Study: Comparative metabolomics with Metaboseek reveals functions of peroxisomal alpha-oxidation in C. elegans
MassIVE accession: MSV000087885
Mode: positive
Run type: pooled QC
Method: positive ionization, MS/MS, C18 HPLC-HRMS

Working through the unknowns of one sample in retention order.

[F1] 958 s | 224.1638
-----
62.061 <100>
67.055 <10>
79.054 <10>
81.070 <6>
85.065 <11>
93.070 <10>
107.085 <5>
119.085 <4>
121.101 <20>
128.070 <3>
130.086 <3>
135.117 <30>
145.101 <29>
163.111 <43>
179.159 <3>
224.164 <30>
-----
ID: A weak lead: NAE 11:3, C13H21NO2, [M+H]+.
Peak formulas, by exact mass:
- 62.061 = C2H8NO+ (loss of C11H14O)
- 67.055 = C5H7+ (loss of C8H15NO2)
- 79.054 = C6H7+ (loss of C7H15NO2)
- 81.070 = C6H9+ (loss of C7H13NO2)
- 85.065 = C5H9O+ (loss of C8H13NO)
- 93.070 = C7H9+ (loss of C6H13NO2)
- 107.085 = C8H11+ (loss of C5H11NO2)
- 119.085 = C9H11+ (loss of C4H11NO2)
- 121.101 = C9H13+ (loss of C4H9NO2)
- 135.117 = C10H15+ (loss of C3H7NO2)
- 145.101 = C11H13+ (loss of C2H9NO2)
- 163.111 = C11H15O+ (loss of C2H7NO)
- 224.164 = C13H22NO2+ (precursor)

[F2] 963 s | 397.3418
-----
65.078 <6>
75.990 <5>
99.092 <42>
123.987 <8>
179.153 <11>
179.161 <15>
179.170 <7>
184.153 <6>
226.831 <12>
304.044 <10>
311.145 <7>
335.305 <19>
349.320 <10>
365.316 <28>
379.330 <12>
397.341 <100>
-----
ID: Formula candidates: C23H45N2O3+ (44% of fragment height). If right, neutral C23H44N2O3, [M+H]+. Assuming C23H45N2O3+: peaks explained: 379.330 C23H43N2O2+, 365.316 C22H41N2O2+, 349.320 C22H41N2O+, 335.305 C21H39N2O+, 99.092 C5H11N2+. Mass differences fit CH4O to 365.316.

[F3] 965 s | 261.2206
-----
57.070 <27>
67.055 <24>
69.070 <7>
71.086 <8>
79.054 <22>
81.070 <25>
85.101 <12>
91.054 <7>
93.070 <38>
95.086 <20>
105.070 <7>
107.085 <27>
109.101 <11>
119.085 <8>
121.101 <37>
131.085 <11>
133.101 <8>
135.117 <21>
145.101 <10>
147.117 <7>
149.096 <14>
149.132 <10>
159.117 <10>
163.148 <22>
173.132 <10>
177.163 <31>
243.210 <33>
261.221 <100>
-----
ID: A weak lead: FA 18:3, C18H30O2, [M+H-H2O]+.
Peak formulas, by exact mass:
- 57.070 = C4H9+
- 67.055 = C5H7+ (loss of C13H22O)
- 69.070 = C5H9+ (loss of C13H20O)
- 71.086 = C5H11+ (loss of C13H18O)
- 79.054 = C6H7+ (loss of C12H22O)
- 81.070 = C6H9+ (loss of C12H20O)
- 85.101 = C6H13+ (loss of C12H16O)
- 91.054 = C7H7+ (loss of C11H22O)
- 93.070 = C7H9+ (loss of C11H20O)
- 95.086 = C7H11+ (loss of C11H18O)
- 105.070 = C8H9+ (loss of C10H20O)
- 107.085 = C8H11+ (loss of C10H18O)
- 109.101 = C8H13+ (loss of C10H16O)
- 119.085 = C9H11+ (loss of C9H18O)
- 121.101 = C9H13+ (loss of C9H16O)
- 131.085 = C10H11+ (loss of C8H18O)
- 133.101 = C10H13+ (loss of C8H16O)
- 135.117 = C10H15+ (loss of C8H14O)
- 145.101 = C11H13+ (loss of C7H16O)
- 147.117 = C11H15+ (loss of C7H14O)
- 149.096 = C10H13O+ (loss of C8H16)
- 149.132 = C11H17+ (loss of C7H12O)
- 159.117 = C12H15+ (loss of C6H14O)
- 163.148 = C12H19+ (loss of C6H10O)
- 173.132 = C13H17+ (loss of C5H12O)
- 177.163 = C13H21+ (loss of C5H8O)
- 243.210 = C18H27+ (loss of H2O)
- 261.221 = C18H29O+ (precursor)
